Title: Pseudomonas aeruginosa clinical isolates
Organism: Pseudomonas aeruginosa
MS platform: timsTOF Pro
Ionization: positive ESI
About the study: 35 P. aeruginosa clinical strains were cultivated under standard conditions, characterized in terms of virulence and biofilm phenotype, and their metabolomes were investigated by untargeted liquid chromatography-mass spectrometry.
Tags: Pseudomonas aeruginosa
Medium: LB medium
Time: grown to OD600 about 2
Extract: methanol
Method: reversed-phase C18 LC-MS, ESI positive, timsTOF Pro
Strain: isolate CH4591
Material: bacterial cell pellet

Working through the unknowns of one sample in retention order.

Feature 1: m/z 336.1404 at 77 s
257.0753 ... 4; 231.0974 ... 8 [C9H15N2O5+ (loss of C3H7NO3)]; 217.0825 ... 26 [C8H13N2O5+ (loss of C4H9NO3)]; 209.0894 ... 4; 204.1071 ... 7; 203.1032 ... 100 [C8H15N2O4+ (loss of C4H7NO4)]; 199.0710 ... 10 [C8H11N2O4+ (loss of C4H11NO4)]; 185.0921 ... 22 [C8H13N2O3+ (loss of C4H9NO5)]
171.0769 ... 4 [C7H11N2O3+ (loss of C5H11NO5)]; 168.0657 ... 14 [C8H10NO3+ (loss of C4H12N2O5)]; 159.0770 ... 7 [C6H11N2O3+ (loss of C6H11NO5)]; 158.0803 ... 9; 142.0859 ... 5 [C7H12NO2+ (loss of C5H10N2O6)]; 141.0659 ... 4 [C6H9N2O2+ (loss of C6H13NO6)]; 140.0713 ... 25 [C7H10NO2+ (loss of C5H12N2O6)]; 125.0715 ... 5 [C6H9N2O+]
124.0764 ... 5 [C7H10NO+]; 124.0381 ... 7; 119.0826 ... 5 [C4H11N2O2+]; 116.0692 ... 5; 112.0758 ... 11 [C6H10NO+]; 106.0494 ... 17 [C3H8NO3+]; 102.0556 ... 21 [C4H8NO2+]; 101.0716 ... 17 [C4H9N2O+]
85.0301 ... 6; 84.0442 ... 57 [C4H6NO+]; 74.0598 ... 76 [C3H8NO+]; 60.0439 ... 6 [C2H6NO+]; 57.0334 ... 10 [C3H5O+]; 56.0493 ... 16 [C3H6N+]
Interpretation: [M+H]+ of C12H21N3O8; a weak lead is Thr-Glu-Ser, CC(O)C(N)C(=O)NC(CCC(=O)O)C(=O)NC(CO)C(=O)O or something close to it. (p = 0.52).
Possible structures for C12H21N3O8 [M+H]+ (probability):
  Thr-Glu-Ser, CC(O)C(N)C(=O)NC(CCC(=O)O)C(=O)NC(CO)C(=O)O, p=38%
  none of these, p=62%

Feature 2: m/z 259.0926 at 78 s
199.1087 ... 30; 197.1036 ... 7; 191.0825 ... 7; 181.1006 ... 13; 165.1048 ... 11; 156.0783 ... 25; 155.0929 ... 15; 155.0812 ... 13 [C7H11N2O2+ (loss of C3H4O4)]
151.0476 ... 9; 148.0604 ... 20 [C5H10NO4+ (loss of C5H5NO2)]; 140.0721 ... 11; 130.0508 ... 12 [C5H8NO3+ (loss of C5H7NO3)]; 129.1032 ... 12 [C6H13N2O+ (loss of C4H2O5)]; 125.0713 ... 16 [C6H9N2O+ (loss of C4H6O5)]; 125.0036 ... 19; 121.0817 ... 7
118.0860 ... 13 [C5H12NO2+ (loss of C5H3NO4)]; 115.0880 ... 9; 110.0719 ... 100; 104.1080 ... 30; 98.0611 ... 10 [C5H8NO+ (loss of C5H7NO5)]; 97.0778 ... 11; 95.0637 ... 9; 93.0474 ... 14
86.0983 ... 8; 86.0597 ... 19 [C4H8NO+ (loss of C6H7NO5)]; 85.0861 ... 9; 84.0801 ... 33 [C5H10N+ (loss of C5H5NO6)]; 84.0439 ... 84 [C4H6NO+ (loss of C6H9NO5)]; 83.0599 ... 26 [C4H7N2+ (loss of C6H8O6)]; 74.0233 ... 9 [C2H4NO2+ (loss of C8H11NO4)]; 70.0648 ... 66 [C4H8N+ (loss of C6H7NO6)]
70.0282 ... 7 [C3H4NO+ (loss of C7H11NO5)]; 58.0645 ... 8 [C3H8N+]; 56.0492 ... 25 [C3H6N+]; 45.0315 ... 7
Interpretation: Tentative composition C10H15N2O6+. (p = 0.56).
Possible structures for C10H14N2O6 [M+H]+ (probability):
  PyroGlu-Glu, O=C(O)CCC(NC(=O)C1CCC(=O)N1)C(=O)O, p=17%
  none of these, p=83%

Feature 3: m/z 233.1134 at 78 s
233.1122 ... 4 [C9H17N2O5+ (precursor)]; 216.0861 ... 6 [C9H14NO5+ (loss of NH3)]; 198.0773 ... 6 [C9H12NO4+ (loss of H2O + NH3)]; 197.0924 ... 22 [C9H13N2O3+ (loss of 2 H2O)]; 169.0967 ... 8 [C8H13N2O2+ (loss of CH2O2 + H2O)]; 152.0712 ... 13 [C8H10NO2+ (loss of CH7NO3)]; 133.0622 ... 6; 126.0556 ... 4 [C6H8NO2+ (loss of C3H9NO3)]
118.0863 ... 12 [C5H12NO2+ (loss of C4H5NO3)]; 118.0504 ... 5 [C4H8NO3+ (loss of C5H9NO2)]; 116.0839 ... 4; 116.0708 ... 24 [C5H10NO2+ (loss of C4H7NO3)]; 115.0869 ... 71 [C5H11N2O+ (loss of C4H6O4)]; 101.0235 ... 32 [C4H5O3+ (loss of C5H12N2O2)]; 100.0388 ... 6 [C4H6NO2+ (loss of C5H11NO3)]; 88.0751 ... 7 [C4H10NO+ (loss of C5H7NO4)]
87.0921 ... 6 [C4H11N2+ (loss of C5H6O5)]; 73.0279 ... 8 [C3H5O2+ (loss of C6H12N2O3)]; 72.0807 ... 21 [C4H10N+ (loss of C5H7NO5)]; 71.0684 ... 7; 71.0487 ... 4 [C4H7O+ (loss of C5H10N2O4)]; 70.0649 ... 100 [C4H8N+ (loss of C5H9NO5)]; 55.0535 ... 7 [C4H7+ (loss of C5H10N2O5)]; 55.0178 ... 7 [C3H3O+ (loss of C6H14N2O4)]
Interpretation: Likely N2-Succinyl-ornithine, NCCCC(NC(=O)CCC(=O)O)C(=O)O (C9H16N2O5, [M+H]+). (p = 0.73).
Possible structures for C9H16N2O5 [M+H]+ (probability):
  N2-Succinyl-ornithine, NCCCC(NC(=O)CCC(=O)O)C(=O)O, p=73%
  none of these, p=27%

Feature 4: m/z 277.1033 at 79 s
241.0823 ... 9 [C10H13N2O5+ (loss of 2 H2O)]; 195.1122 ... 4; 195.0763 ... 5 [C9H11N2O3+ (loss of CH6O4)]; 161.0935 ... 5; 148.0603 ... 31 [C5H10NO4+ (loss of C5H7NO3)]; 130.0867 ... 6 [C6H12NO2+ (loss of C4H5NO5)]; 130.0501 ... 30 [C5H8NO3+ (loss of C5H9NO4)]; 116.0699 ... 6 [C5H10NO2+ (loss of C5H7NO5)]
102.0553 ... 37 [C4H8NO2+ (loss of C6H9NO5)]; 85.0475 ... 5; 84.0803 ... 16 [C5H10N+ (loss of C5H7NO7)]; 84.0442 ... 100 [C4H6NO+ (loss of C6H11NO6)]; 74.0603 ... 11 [C3H8NO+]; 60.0436 ... 5 [C2H6NO+]; 56.0494 ... 13 [C3H6N+]
Interpretation: [M+H]+ of C10H16N2O7; a weak lead is Glu-glu, NC(CCC(=O)O)C(=O)NC(CCC(=O)O)C(=O)O or something close to it. (p = 0.67).
Possible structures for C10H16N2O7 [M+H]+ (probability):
  Glu-glu, NC(CCC(=O)O)C(=O)NC(CCC(=O)O)C(=O)O, p=67%
  .gamma.-Glutamyl-L-glutamic Acid, NC(CCC(=O)NC(CCC(=O)O)C(=O)O)C(=O)O, p=7%
  none of these, p=26%

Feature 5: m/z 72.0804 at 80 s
72.0801 ... 34 [C4H10N+ (precursor)]; 57.0573 ... 100; 56.0603 ... 5; 56.0495 ... 28 [C3H6N+ (loss of CH4)]; 55.0536 ... 73 [C4H7+ (loss of NH3)]; 53.0371 ... 6
Interpretation: C4H10N+; most likely C4H9N as [M+H]+. No structure assigned. (p = 0.90).
Possible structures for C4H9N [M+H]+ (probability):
  Pyrrolidine, C1CCNC1, p=32%
  cyclopropyl(methanidyl)azanium, [CH2-][NH2+]C1CC1, p=6%
  methanidyl(prop-2-enyl)azanium, C=CC[NH2+][CH2-], p=5%
  1-methanidylazetidin-1-ium, [CH2-][NH+]1CCC1, p=5%
  N-methylprop-1-en-2-amine, C=C(C)NC, p=4%
  none of these, p=48%

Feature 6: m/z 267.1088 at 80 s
267.1104 ... 7 [C11H15N4O4+ (precursor)]; 249.0984 ... 16 [C11H13N4O3+ (loss of H2O)]; 221.1034 ... 47 [C10H13N4O2+ (loss of CH2O2)]; 176.0826 ... 25 [C9H10N3O+ (loss of C2H5NO3)]; 166.0617 ... 4 [C7H8N3O2+ (loss of C4H7NO2)]; 156.0773 ... 42 [C6H10N3O2+ (loss of C5H5NO2)]; 138.0663 ... 6 [C6H8N3O+ (loss of C5H7NO3)]; 111.0751 ... 8
110.0715 ... 100 [C5H8N3+ (loss of C6H7NO4)]; 95.0604 ... 11 [C5H7N2+ (loss of C6H8N2O4)]; 93.0449 ... 16 [C5H5N2+ (loss of C6H10N2O4)]; 84.0803 ... 7 [C5H10N+ (loss of C6H5N3O4)]; 84.0442 ... 34 [C4H6NO+ (loss of C7H9N3O3)]; 83.0600 ... 13 [C4H7N2+ (loss of C7H8N2O4)]; 82.0511 ... 7; 81.0443 ... 8 [C4H5N2+ (loss of C7H10N2O4)]
56.0488 ... 16 [C3H6N+]
Interpretation: [M+H]+ of C11H14N4O4; a weak lead is O=C1CCC(C(=O)NC(Cc2cnc[nH]2)C(=O)O)N1 or something close to it. Class: Carboxylic acids and derivatives. (p = 0.61).
Possible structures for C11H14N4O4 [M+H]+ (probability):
  O=C1CCC(C(=O)NC(Cc2cnc[nH]2)C(=O)O)N1, p=61%
  none of these, p=39%

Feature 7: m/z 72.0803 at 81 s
72.0806 ... 38 [C4H10N+ (precursor)]; 57.0569 ... 100; 56.0494 ... 22 [C3H6N+ (loss of CH4)]; 55.0540 ... 69 [C4H7+ (loss of NH3)]
Interpretation: C4H10N+; most likely C4H9N as [M+H]+. No structure assigned. (p = 0.90).
Possible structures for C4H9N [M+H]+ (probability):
  Pyrrolidine, C1CCNC1, p=32%
  cyclopropyl(methanidyl)azanium, [CH2-][NH2+]C1CC1, p=6%
  methanidyl(prop-2-enyl)azanium, C=CC[NH2+][CH2-], p=5%
  1-methanidylazetidin-1-ium, [CH2-][NH+]1CCC1, p=5%
  N-methylprop-1-en-2-amine, C=C(C)NC, p=4%
  none of these, p=48%

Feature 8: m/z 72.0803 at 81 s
72.0805 ... 37 [C4H10N+ (precursor)]; 57.0568 ... 100; 56.0489 ... 32 [C3H6N+ (loss of CH4)]; 55.0537 ... 69 [C4H7+ (loss of NH3)]
Interpretation: C4H10N+; most likely C4H9N as [M+H]+. No structure assigned. (p = 0.90).
Possible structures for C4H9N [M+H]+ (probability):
  Pyrrolidine, C1CCNC1, p=32%
  cyclopropyl(methanidyl)azanium, [CH2-][NH2+]C1CC1, p=6%
  methanidyl(prop-2-enyl)azanium, C=CC[NH2+][CH2-], p=5%
  1-methanidylazetidin-1-ium, [CH2-][NH+]1CCC1, p=5%
  N-methylprop-1-en-2-amine, C=C(C)NC, p=4%
  none of these, p=48%

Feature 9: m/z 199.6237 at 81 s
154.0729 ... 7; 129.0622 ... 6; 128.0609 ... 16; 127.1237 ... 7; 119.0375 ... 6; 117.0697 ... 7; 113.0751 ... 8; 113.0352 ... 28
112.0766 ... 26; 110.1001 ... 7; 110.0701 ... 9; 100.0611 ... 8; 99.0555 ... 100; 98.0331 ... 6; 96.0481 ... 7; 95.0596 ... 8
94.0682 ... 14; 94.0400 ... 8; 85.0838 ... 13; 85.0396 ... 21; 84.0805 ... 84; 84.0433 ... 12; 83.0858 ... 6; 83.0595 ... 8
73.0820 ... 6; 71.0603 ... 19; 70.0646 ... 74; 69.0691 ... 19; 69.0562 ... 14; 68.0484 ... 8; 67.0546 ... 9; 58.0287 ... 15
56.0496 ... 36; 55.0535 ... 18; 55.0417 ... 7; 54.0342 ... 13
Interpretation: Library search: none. Formula: undetermined.

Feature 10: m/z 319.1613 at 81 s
248.1247 ... 5 [C9H18N3O5+ (loss of C3H5NO)]; 231.0990 ... 14; 230.1138 ... 17 [C9H16N3O4+ (loss of C3H7NO2)]; 213.0875 ... 19 [C9H13N2O4+ (loss of C3H10N2O2)]; 200.1034 ... 26 [C8H14N3O3+ (loss of C4H9NO3)]; 185.0926 ... 4 [C8H13N2O3+ (loss of C4H10N2O3)]; 184.0803 ... 4; 183.0759 ... 32 [C8H11N2O3+ (loss of C4H12N2O3)]
172.1086 ... 11 [C7H14N3O2+ (loss of C5H9NO4)]; 167.0546 ... 4; 166.0509 ... 24 [C8H8NO3+ (loss of C4H15N3O3)]; 156.0770 ... 5 [C6H10N3O2+ (loss of C6H13NO4)]; 155.0824 ... 19 [C7H11N2O2+ (loss of C5H12N2O4)]; 120.0651 ... 6 [C4H10NO3+ (loss of C8H13N3O3)]; 120.0440 ... 9 [C7H6NO+ (loss of C5H17N3O5)]; 118.0854 ... 4
110.0729 ... 9; 110.0593 ... 7; 102.0564 ... 9; 101.0708 ... 14 [C4H9N2O+]; 89.0709 ... 100 [C3H9N2O+]; 84.0800 ... 4 [C5H10N+]; 84.0441 ... 61 [C4H6NO+]; 83.0597 ... 5 [C4H7N2+]
82.0649 ... 17 [C5H8N+]; 74.0585 ... 7; 56.0482 ... 6
Interpretation: [M+H]+ of C12H22N4O6; a weak lead is Ala-Gln-Thr, CC(N)C(=O)NC(CCC(N)=O)C(=O)NC(C(=O)O)C(C)O or something close to it. (p = 0.52).
Possible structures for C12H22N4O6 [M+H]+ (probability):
  Ala-Gln-Thr, CC(N)C(=O)NC(CCC(N)=O)C(=O)NC(C(=O)O)C(C)O, p=37%
  none of these, p=63%

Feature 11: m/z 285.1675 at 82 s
285.1661 ... 39 [C11H21N6O3+ (precursor)]; 268.1397 ... 21 [C11H18N5O3+ (loss of NH3)]; 251.1153 ... 32; 227.1092 ... 4; 226.1175 ... 24 [C8H14N6O2+•]; 225.1385 ... 5; 210.0945 ... 5; 209.1277 ... 5
209.0925 ... 100; 208.1103 ... 18; 185.1064 ... 7; 181.0970 ... 65 [C9H13N2O2+ (loss of C2H8N4O)]; 173.0719 ... 5; 153.0688 ... 5; 152.0865 ... 5; 139.0515 ... 7
137.0722 ... 4 [C7H9N2O+ (loss of C4H12N4O2)]; 136.0766 ... 4 [C8H10NO+ (loss of C3H11N5O2)]; 131.0581 ... 5; 124.0625 ... 4; 120.0697 ... 5; 115.0884 ... 14; 111.0545 ... 5; 110.0736 ... 6
98.0600 ... 12 [C5H8NO+ (loss of C6H13N5O2)]; 97.0789 ... 6; 95.0605 ... 6 [C5H7N2+ (loss of C6H14N4O3)]; 84.0437 ... 41 [C4H6NO+]; 83.0605 ... 5 [C4H7N2+]; 81.0679 ... 4; 80.0518 ... 8; 72.0833 ... 5
71.0510 ... 4; 70.0650 ... 49 [C4H8N+]; 68.0487 ... 4 [C4H6N+]; 55.0160 ... 4
Interpretation: C11H21N6O3+; most likely C11H20N6O3 as [M+H]+. No structure assigned. Class: Carboxylic acids and derivatives. (p = 0.83).
Possible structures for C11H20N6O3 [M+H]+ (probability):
  N=C(N)NCCCC1NC(=O)C(CCC(N)=O)NC1=O (in silico), p=14%
  none of these, p=86%

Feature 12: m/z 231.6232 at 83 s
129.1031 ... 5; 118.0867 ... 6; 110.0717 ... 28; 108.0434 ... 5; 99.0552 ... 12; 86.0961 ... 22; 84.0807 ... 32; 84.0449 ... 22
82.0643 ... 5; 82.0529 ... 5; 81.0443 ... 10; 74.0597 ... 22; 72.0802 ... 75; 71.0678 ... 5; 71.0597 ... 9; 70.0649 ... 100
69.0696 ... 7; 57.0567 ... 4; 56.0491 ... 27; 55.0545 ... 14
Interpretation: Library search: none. Formula: undetermined.

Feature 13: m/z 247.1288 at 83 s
148.0606 ... 5 [C5H10NO4+ (loss of C5H9NO)]; 133.0609 ... 9 [C4H9N2O3+ (loss of C6H10O2)]; 130.0509 ... 6 [C5H8NO3+ (loss of C5H11NO2)]; 118.0865 ... 41 [C5H12NO2+ (loss of C5H7NO3)]; 86.0961 ... 46 [C5H12N+ (loss of C5H7NO5)]; 84.0804 ... 8 [C5H10N+ (loss of C5H9NO5)]; 84.0438 ... 8 [C4H6NO+ (loss of C6H13NO4)]; 73.0843 ... 4
72.0803 ... 100 [C4H10N+ (loss of C6H9NO5)]; 70.0645 ... 4 [C4H8N+ (loss of C6H11NO5)]; 69.0691 ... 4 [C5H9+ (loss of C5H10N2O5)]; 55.0536 ... 23 [C4H7+ (loss of C6H12N2O5)]
Interpretation: [M+H]+ of C10H18N2O5; probably Val-Glu, CC(C)C(N)C(=O)NC(CCC(=O)O)C(=O)O or a near isomer. (p = 0.70).
Possible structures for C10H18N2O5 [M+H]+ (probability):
  Val-Glu, CC(C)C(N)C(=O)NC(CCC(=O)O)C(=O)O, p=70%
  none of these, p=30%

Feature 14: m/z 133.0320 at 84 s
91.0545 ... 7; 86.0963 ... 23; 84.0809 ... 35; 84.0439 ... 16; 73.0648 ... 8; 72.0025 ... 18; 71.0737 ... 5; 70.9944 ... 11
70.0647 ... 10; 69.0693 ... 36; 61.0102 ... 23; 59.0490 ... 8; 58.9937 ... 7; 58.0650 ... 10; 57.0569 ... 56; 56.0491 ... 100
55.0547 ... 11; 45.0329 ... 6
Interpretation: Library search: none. Formula: undetermined. Small ions: 73.0648 C4H9O+, 69.0693 C5H9+, 59.0490 C3H7O+, 56.0491 C3H6N+, 55.0547 C4H7+, 45.0329 C2H5O+.

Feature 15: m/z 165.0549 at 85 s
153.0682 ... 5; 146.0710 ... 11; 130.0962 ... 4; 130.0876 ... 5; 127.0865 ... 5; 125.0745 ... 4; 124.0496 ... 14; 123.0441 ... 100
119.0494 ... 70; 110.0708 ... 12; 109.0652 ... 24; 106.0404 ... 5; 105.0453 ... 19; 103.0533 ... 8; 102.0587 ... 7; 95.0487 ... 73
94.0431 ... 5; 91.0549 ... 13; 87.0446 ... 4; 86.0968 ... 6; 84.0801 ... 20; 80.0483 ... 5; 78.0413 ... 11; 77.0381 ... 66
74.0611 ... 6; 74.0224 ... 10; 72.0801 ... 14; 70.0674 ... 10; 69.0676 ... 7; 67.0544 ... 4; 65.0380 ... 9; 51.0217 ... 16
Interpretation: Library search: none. Formula: undetermined. Mass differences fit C2H2O to 123.0441, CH2O2 to 119.0494, C2H2O3 to 91.0549. Small ions: 123.0441 C7H7O2+, 109.0652 C7H9O+, 106.0404 C5H4N3+, 105.0453 C6H5N2+, 91.0549 C7H7+, 86.0968 C5H12N+, 77.0381 C6H5+, 65.0380 C5H5+.

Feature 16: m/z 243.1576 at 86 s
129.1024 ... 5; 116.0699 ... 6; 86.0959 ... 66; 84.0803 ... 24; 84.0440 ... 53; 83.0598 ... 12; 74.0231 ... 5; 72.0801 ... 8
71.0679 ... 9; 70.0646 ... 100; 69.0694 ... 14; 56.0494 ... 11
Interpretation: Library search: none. Formula: undetermined. Small ions: 84.0803 C5H10N+, 70.0646 C4H8N+, 69.0694 C5H9+, 56.0494 C3H6N+. Often a marker: 84.0803 (lysine or pipecolate immonium), 70.0646 (proline immonium); isomers are possible.
